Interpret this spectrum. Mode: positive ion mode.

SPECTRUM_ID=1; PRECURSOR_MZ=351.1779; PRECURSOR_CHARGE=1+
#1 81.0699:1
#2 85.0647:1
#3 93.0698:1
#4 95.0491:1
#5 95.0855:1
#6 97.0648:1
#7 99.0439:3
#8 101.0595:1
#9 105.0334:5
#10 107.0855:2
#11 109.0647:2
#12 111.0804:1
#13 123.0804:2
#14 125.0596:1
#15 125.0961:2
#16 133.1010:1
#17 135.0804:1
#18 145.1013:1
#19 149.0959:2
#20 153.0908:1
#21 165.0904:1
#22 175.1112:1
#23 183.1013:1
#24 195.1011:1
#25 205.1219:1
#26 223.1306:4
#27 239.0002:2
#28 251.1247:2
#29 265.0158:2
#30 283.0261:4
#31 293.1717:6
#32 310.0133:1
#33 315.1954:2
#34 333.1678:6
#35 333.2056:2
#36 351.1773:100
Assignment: Ion C17H28NaO6+, likely [M+Na]+ of C17H28O6; structure open. (p = 0.79). RT = 3.6 min.
Peaks:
351.1773 = C17H28NaO6+ precursor
333.1678 = C17H26NaO5+
293.1717 = C15H26NaO4+
251.1247 = C12H20NaO4+
223.1306 = C11H20NaO3+
205.1219 = C13H17O2+
195.1011 = C11H15O3+
183.1013 = C10H15O3+
175.1112 = C12H15O+
165.0904 = C10H13O2+
153.0908 = C9H13O2+
149.0959 = C10H13O+
145.1013 = C11H13+
135.0804 = C9H11O+
133.1010 = C10H13+
125.0961 = C8H13O+
125.0596 = C7H9O2+
123.0804 = C8H11O+
111.0804 = C7H11O+
109.0647 = C7H9O+
107.0855 = C8H11+
105.0334 = C7H5O+
101.0595 = C5H9O2+
99.0439 = C5H7O2+
97.0648 = C6H9O+
95.0855 = C7H11+
95.0491 = C6H7O+
93.0698 = C7H9+
85.0647 = C5H9O+
81.0699 = C6H9+

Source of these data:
Source given for the study: built environment
Mass spectrometer: Q Exactive
Preparation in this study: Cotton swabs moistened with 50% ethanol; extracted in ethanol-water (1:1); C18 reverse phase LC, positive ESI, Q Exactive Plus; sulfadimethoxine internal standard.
Sample: setting: office building; extract: 50% ethanol; method: C18 positive ESI Q Exactive Plus; material: metal surface swab; surface location: elevator_floorButton
Project: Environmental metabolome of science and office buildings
Tags: built environment
